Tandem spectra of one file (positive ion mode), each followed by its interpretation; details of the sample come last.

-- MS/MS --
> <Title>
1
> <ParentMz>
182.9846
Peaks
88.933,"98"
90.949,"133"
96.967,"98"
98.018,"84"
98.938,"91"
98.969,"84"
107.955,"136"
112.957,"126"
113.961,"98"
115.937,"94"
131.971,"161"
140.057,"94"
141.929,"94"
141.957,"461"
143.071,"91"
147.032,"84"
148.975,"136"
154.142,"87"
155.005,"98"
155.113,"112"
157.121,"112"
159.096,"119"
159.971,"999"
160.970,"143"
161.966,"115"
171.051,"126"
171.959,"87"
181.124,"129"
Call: Reads as inorganic or metal-containing ion. This scan alone may not settle the call. Elutes at 2.0 min.

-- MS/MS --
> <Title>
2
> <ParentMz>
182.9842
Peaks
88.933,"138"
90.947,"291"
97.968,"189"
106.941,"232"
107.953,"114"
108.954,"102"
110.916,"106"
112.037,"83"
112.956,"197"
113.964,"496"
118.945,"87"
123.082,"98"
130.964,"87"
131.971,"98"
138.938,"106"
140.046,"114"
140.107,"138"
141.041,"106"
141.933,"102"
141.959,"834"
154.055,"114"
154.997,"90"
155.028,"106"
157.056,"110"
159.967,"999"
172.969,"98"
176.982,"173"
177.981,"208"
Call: Reads as inorganic or metal-containing ion. Elutes at 1.9 min.

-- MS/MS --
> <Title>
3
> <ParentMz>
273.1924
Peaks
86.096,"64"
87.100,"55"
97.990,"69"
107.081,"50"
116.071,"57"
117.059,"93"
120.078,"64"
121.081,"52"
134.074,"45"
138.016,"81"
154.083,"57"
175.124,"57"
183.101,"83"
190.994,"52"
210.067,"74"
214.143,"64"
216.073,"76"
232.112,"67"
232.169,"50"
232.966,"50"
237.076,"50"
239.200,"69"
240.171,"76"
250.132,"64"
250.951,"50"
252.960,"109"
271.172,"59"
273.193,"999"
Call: The ion is C12H25N4O3+. This scan alone may not settle the call. Elutes at 1.9 min.

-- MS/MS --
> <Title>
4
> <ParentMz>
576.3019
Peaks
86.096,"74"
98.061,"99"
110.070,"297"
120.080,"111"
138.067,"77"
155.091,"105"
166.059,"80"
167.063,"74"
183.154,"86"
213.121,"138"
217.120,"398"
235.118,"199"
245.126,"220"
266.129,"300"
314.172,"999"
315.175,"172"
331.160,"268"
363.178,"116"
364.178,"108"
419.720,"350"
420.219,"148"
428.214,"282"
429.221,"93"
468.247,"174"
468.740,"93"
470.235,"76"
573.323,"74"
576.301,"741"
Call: Ion formula probably C28H42N5O8+. This scan alone may not settle the call. Elutes at 1.9 min.

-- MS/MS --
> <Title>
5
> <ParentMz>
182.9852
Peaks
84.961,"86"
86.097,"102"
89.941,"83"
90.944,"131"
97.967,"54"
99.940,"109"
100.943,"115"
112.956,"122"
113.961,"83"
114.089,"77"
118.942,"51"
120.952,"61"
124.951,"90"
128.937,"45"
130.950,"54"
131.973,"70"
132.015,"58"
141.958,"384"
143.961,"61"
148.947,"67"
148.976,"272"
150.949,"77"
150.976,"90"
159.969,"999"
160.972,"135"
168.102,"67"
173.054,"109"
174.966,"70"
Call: Reads as inorganic or metal-containing ion. This scan alone may not settle the call. Elutes at 1.9 min.

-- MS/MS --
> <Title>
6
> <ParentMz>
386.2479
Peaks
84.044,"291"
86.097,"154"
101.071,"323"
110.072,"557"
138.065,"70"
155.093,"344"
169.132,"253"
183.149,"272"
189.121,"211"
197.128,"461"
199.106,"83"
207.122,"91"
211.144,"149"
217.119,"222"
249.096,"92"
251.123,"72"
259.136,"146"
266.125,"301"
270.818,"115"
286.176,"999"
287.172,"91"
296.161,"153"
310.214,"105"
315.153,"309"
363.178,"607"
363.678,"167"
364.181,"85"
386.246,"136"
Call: Ion formula probably C18H33N4O5+. What was isolated is the M+1 isotope of that ion. Elutes at 1.9 min.

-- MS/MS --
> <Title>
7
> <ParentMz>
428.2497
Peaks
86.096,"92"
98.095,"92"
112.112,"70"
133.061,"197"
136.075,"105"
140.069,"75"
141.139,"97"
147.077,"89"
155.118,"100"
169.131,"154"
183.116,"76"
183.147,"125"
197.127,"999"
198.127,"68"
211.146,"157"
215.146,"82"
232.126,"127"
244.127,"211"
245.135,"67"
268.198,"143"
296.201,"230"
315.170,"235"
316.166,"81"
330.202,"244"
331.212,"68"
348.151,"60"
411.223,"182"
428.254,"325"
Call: Losses from the precursor: NH3 to 411.223. Fragment formulas: 330.202 C15H28N3O5+, 315.170 C18H23N2O3+, 244.127 C10H18N3O4+. Ion formula probably C19H34N5O6+. Elutes at 2.0 min.
Chance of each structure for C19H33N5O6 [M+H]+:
0.11 CC(C)C(NC(=O)C1CCCN1)C(=O)NC(C(=O)NC(CC(N)=O)C(=O)O)C(C)C (in silico)
0.89 none of these

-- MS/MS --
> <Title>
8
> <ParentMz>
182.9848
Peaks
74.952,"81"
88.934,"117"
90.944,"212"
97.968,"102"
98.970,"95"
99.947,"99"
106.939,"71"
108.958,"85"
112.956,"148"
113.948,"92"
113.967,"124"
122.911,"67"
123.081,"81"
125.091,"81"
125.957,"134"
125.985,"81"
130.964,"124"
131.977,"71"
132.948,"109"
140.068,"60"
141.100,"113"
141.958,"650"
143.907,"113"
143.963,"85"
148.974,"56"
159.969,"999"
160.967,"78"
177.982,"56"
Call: Reads as inorganic or metal-containing ion. Elutes at 1.9 min.

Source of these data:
Organism listed for the study: Homo sapiens
Acquired on: maXis
Preparation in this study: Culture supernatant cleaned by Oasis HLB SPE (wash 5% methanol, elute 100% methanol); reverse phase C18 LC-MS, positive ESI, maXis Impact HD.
Strain: Lachnospiraceae sp. 5 1 57FAA
Extract: SPE, 100% methanol elution
Method: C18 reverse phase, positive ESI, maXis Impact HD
Medium: tryptic soy broth
Material: culture supernatant
Setting: anaerobic
Title: HMP cultures full set
Accession: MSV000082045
